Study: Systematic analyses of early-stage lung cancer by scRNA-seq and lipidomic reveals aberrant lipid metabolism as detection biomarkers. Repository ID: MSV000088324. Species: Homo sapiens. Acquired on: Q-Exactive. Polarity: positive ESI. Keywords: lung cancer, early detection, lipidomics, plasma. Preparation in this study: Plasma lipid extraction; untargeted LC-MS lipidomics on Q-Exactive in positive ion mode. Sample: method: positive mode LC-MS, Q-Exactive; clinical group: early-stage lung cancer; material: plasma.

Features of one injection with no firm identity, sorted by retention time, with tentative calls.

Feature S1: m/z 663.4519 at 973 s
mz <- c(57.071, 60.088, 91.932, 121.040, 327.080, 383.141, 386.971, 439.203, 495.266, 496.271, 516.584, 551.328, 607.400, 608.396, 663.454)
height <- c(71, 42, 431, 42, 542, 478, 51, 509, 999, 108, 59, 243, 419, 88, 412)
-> [M+H]+ of C42H63O4P; probably Tris(2,4-di-tert-butylphenyl)phosphate, CC(C)(C)c1ccc(OP(=O)(Oc2ccc(C(C)(C)C)cc2C(C)(C)C)Oc2ccc(C(C)(C)C)cc2C(C)(C)C)c(C(C)(C)C)c1 or a near isomer.
Candidates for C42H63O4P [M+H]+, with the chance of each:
  Tris(2,4-di-tert-butylphenyl)phosphate, CC(C)(C)c1ccc(OP(=O)(Oc2ccc(C(C)(C)C)cc2C(C)(C)C)Oc2ccc(C(C)(C)C)cc2C(C)(C)C)c(C(C)(C)C)c1, p=0.30
  tris(3,5-ditert-butylphenyl) phosphate, CC(C)(C)c1cc(OP(=O)(Oc2cc(C(C)(C)C)cc(C(C)(C)C)c2)Oc2cc(C(C)(C)C)cc(C(C)(C)C)c2)cc(C(C)(C)C)c1, p=0.05
  tris[2-(2,4,4-trimethylpentan-2-yl)phenyl] phosphate, CC(C)(C)CC(C)(C)c1ccccc1OP(=O)(Oc1ccccc1C(C)(C)CC(C)(C)C)Oc1ccccc1C(C)(C)CC(C)(C)C, p=0.05
  none of these, p=0.60
Annotated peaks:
  57.071 C4H9+
  383.141 C22H24O4P+
  439.203 C26H32O4P+
  495.266 C30H40O4P+ (C12H24 lost)
  551.328 C34H48O4P+ (C8H16 lost)
  663.454 C42H64O4P+ precursor

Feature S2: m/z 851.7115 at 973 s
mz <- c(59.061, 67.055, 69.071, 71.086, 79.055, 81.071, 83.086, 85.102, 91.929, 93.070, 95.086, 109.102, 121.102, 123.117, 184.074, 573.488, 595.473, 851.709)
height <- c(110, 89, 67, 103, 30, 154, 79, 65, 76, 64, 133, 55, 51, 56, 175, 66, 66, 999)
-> Fragments with one fitting formula: 95.086 C7H11+, 85.102 C6H13+, 83.086 C6H11+, 81.071 C6H9+, 79.055 C6H7+, 71.086 C5H11+, 69.071 C5H9+, 67.055 C5H7+, 59.061 C2H7N2+. No formula scored well. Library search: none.

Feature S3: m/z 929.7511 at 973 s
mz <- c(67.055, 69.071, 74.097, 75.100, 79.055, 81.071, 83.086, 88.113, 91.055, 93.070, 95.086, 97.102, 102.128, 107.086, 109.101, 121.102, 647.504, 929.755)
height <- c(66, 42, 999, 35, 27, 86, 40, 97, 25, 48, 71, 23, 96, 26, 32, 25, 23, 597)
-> Tentative composition C59H102NaO6+. Some main peaks are unassigned, so the spectrum may be mixed.

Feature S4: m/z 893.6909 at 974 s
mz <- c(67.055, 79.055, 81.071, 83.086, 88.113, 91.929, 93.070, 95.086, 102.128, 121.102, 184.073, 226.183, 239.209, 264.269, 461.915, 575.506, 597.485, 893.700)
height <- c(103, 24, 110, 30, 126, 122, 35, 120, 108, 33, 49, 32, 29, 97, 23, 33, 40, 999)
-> Fragments with one fitting formula: 102.128 C6H16N+, 93.070 C7H9+, 88.113 C5H14N+, 83.086 C6H11+, 81.071 C6H9+, 79.055 C6H7+, 67.055 C5H7+. No formula scored well. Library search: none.

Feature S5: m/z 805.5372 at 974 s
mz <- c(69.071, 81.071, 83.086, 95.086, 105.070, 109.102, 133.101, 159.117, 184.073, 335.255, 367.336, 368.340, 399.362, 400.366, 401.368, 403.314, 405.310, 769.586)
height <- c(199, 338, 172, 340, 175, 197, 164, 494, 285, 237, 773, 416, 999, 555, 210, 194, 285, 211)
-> Fragments with one fitting formula: 95.086 C7H11+, 83.086 C6H11+, 81.071 C6H9+, 69.071 C5H9+. No formula scored well. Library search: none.

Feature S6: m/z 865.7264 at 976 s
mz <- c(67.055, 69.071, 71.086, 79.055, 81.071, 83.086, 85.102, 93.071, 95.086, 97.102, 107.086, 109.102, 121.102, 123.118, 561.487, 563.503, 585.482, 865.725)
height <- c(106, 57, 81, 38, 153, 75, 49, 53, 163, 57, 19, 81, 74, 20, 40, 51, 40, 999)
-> Likely formula C54H98O6 ([M+Na]+, ion C54H98NaO6+).
Annotated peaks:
  67.055 C5H7+
  69.071 C5H9+
  71.086 C5H11+
  79.055 C6H7+
  81.071 C6H9+
  83.086 C6H11+
  85.102 C6H13+
  93.071 C7H9+
  95.086 C7H11+
  97.102 C7H13+
  107.086 C8H11+
  109.102 C8H13+
  121.102 C9H13+
  123.118 C9H15+
  585.482 C36H66NaO4+
  865.725 C54H98NaO6+ precursor

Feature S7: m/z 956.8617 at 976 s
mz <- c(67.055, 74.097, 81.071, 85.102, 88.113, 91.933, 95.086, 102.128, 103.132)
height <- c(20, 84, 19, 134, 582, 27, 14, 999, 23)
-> Tentative composition C61H114NO6+. A better scan would help confirm this.
Annotated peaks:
  85.102 C6H13+

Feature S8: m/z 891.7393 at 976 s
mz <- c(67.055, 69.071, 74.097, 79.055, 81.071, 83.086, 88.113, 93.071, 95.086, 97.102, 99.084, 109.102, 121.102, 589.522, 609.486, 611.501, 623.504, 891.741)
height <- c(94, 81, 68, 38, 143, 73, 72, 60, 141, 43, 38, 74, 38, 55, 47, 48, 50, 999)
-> Tentative composition C56H100NaO6+.
Annotated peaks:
  67.055 C5H7+
  69.071 C5H9+
  79.055 C6H7+
  81.071 C6H9+
  83.086 C6H11+
  93.071 C7H9+
  95.086 C7H11+
  97.102 C7H13+
  109.102 C8H13+
  121.102 C9H13+
  891.741 C56H100NaO6+ precursor

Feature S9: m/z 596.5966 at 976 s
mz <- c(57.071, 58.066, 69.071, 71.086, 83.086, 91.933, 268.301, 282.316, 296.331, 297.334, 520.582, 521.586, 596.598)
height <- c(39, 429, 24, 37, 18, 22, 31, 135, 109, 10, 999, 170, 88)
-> Tentative composition C38H78NO3+.
Annotated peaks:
  58.066 C3H8N+
  282.316 C19H40N+
  296.331 C20H42N+
  520.582 C36H74N+ (C2H4O3 lost)
  596.598 C38H78NO3+ precursor

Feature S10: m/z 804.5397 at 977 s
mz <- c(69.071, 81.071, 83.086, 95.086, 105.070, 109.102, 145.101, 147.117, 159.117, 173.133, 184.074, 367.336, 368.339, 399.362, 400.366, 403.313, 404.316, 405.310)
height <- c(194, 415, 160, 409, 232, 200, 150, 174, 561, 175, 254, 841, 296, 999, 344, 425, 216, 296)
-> Fragments with one fitting formula: 95.086 C7H11+, 83.086 C6H11+, 81.071 C6H9+, 69.071 C5H9+. No formula scored well. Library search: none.

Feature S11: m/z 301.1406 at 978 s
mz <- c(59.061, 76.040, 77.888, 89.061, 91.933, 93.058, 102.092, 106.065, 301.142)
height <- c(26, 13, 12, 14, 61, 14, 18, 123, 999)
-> Fragments with one fitting formula: 89.061 C4H9O2+, 76.040 C2H6NO2+, 59.061 C2H7N2+. No formula scored well. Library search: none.

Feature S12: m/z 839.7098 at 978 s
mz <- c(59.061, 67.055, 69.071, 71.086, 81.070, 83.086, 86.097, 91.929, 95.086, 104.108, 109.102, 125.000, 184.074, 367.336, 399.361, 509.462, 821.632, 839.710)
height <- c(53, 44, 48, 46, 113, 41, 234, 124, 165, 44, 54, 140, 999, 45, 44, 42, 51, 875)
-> Fragments with one fitting formula: 109.102 C8H13+, 95.086 C7H11+, 86.097 C5H12N+, 81.070 C6H9+, 59.061 C2H7N2+. No formula scored well. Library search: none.

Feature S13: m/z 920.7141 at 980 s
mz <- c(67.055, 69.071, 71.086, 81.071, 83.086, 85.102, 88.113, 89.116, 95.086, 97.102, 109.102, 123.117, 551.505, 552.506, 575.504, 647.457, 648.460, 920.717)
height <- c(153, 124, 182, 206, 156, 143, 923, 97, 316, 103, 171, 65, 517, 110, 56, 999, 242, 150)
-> Tentative composition C56H99KNO6+. Another ion of the same compound would help confirm this.
Annotated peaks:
  67.055 C5H7+
  69.071 C5H9+
  71.086 C5H11+
  81.071 C6H9+
  83.086 C6H11+
  85.102 C6H13+
  88.113 C5H14N+
  95.086 C7H11+
  97.102 C7H13+
  109.102 C8H13+
  123.117 C9H15+
  551.505 C35H67O4+
  575.504 C37H67O4+
  920.717 C56H99KNO6+ precursor

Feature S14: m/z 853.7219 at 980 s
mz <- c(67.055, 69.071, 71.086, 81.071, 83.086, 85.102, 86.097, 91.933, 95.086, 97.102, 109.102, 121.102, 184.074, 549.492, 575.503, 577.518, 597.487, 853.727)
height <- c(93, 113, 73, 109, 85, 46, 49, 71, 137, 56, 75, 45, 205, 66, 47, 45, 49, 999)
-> Fragments with one fitting formula: 109.102 C8H13+, 97.102 C7H13+, 95.086 C7H11+, 86.097 C5H12N+, 85.102 C6H13+, 83.086 C6H11+, 81.071 C6H9+, 71.086 C5H11+, 69.071 C5H9+, 67.055 C5H7+. No formula scored well. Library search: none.

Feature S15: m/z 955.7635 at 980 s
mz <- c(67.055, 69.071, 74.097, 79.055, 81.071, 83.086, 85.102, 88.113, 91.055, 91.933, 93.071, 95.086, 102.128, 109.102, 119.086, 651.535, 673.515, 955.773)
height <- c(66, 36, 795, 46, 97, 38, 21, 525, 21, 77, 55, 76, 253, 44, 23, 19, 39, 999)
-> Tentative composition C61H104NaO6+. Some main peaks are unassigned, so the spectrum may be mixed.

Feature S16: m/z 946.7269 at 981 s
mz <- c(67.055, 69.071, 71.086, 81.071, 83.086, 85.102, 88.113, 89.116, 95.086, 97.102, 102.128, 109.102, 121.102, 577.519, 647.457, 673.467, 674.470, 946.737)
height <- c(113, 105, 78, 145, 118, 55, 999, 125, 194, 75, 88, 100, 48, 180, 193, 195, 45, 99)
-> Tentative composition C58H101KNO6+. Another ion of the same compound would help confirm this.
Annotated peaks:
  67.055 C5H7+
  69.071 C5H9+
  71.086 C5H11+
  81.071 C6H9+
  83.086 C6H11+
  85.102 C6H13+
  88.113 C5H14N+
  95.086 C7H11+
  97.102 C7H13+
  102.128 C6H16N+
  109.102 C8H13+
  121.102 C9H13+
  673.467 C42H66KO4+
  946.737 C58H101KNO6+ precursor

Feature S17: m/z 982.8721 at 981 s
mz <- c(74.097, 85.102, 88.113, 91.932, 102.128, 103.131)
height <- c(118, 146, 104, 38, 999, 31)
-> Tentative composition C63H116NO6+. A better scan would help confirm this.
Annotated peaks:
  85.102 C6H13+

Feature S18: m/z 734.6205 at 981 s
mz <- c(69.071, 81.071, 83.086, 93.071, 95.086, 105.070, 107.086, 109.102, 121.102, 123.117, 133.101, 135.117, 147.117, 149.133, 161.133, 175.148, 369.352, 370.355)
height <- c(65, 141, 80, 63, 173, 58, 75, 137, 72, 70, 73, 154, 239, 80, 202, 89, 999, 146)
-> Fragments with one fitting formula: 95.086 C7H11+, 93.071 C7H9+, 83.086 C6H11+, 81.071 C6H9+, 69.071 C5H9+. No formula scored well. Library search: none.

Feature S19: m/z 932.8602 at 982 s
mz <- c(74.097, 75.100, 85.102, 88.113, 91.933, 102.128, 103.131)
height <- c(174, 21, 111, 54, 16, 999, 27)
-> Tentative composition C59H114NO6+.
Annotated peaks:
  85.102 C6H13+

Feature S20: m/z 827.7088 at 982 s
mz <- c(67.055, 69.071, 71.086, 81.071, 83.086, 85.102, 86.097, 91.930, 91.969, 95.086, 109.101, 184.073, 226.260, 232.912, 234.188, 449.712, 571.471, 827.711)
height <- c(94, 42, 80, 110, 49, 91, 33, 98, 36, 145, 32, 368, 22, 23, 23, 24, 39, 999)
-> Fragments with one fitting formula: 95.086 C7H11+, 86.097 C5H12N+, 85.102 C6H13+, 83.086 C6H11+, 81.071 C6H9+, 71.086 C5H11+, 69.071 C5H9+, 67.055 C5H7+. No formula scored well. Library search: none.

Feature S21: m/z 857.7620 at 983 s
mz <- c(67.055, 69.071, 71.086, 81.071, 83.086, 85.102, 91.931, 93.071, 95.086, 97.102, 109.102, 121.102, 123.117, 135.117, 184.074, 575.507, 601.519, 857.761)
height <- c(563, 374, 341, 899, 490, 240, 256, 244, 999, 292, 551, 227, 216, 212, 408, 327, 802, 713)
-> Fragments with one fitting formula: 97.102 C7H13+, 95.086 C7H11+, 93.071 C7H9+, 85.102 C6H13+, 83.086 C6H11+, 81.071 C6H9+, 71.086 C5H11+, 69.071 C5H9+, 67.055 C5H7+. No formula scored well. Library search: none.

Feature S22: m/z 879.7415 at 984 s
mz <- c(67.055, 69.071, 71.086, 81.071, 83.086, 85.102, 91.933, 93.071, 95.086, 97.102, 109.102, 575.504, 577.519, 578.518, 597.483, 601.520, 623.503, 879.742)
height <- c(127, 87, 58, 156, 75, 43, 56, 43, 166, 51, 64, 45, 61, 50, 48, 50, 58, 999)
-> Tentative composition C55H100NaO6+.
Annotated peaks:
  67.055 C5H7+
  69.071 C5H9+
  71.086 C5H11+
  81.071 C6H9+
  83.086 C6H11+
  85.102 C6H13+
  93.071 C7H9+
  95.086 C7H11+
  97.102 C7H13+
  109.102 C8H13+
  597.483 C37H66NaO4+
  623.503 C39H68NaO4+
  879.742 C55H100NaO6+ precursor

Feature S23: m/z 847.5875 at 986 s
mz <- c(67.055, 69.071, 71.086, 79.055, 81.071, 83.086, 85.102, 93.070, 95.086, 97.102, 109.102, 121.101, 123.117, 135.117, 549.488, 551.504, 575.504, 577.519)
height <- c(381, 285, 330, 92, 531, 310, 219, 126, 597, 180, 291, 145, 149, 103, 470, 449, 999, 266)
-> Fragments with one fitting formula: 97.102 C7H13+, 95.086 C7H11+, 93.070 C7H9+, 85.102 C6H13+, 83.086 C6H11+, 81.071 C6H9+, 79.055 C6H7+, 71.086 C5H11+, 69.071 C5H9+, 67.055 C5H7+. No formula scored well. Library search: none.

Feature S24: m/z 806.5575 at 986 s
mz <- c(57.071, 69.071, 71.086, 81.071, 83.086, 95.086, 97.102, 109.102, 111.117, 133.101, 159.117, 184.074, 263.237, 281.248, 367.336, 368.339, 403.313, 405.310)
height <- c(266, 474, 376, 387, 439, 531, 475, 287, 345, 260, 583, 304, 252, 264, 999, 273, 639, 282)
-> Fragments with one fitting formula: 111.117 C8H15+, 97.102 C7H13+, 95.086 C7H11+, 83.086 C6H11+, 81.071 C6H9+, 71.086 C5H11+, 69.071 C5H9+, 57.071 C4H9+. No formula scored well. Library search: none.

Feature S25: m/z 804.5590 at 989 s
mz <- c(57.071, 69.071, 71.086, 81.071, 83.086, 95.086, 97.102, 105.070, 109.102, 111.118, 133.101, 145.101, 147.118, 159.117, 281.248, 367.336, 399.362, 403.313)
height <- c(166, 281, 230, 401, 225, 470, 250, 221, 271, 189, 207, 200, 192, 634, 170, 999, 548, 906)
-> Fragments with one fitting formula: 111.118 C8H15+, 97.102 C7H13+, 95.086 C7H11+, 83.086 C6H11+, 81.071 C6H9+, 71.086 C5H11+, 69.071 C5H9+, 57.071 C4H9+. No formula scored well. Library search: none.
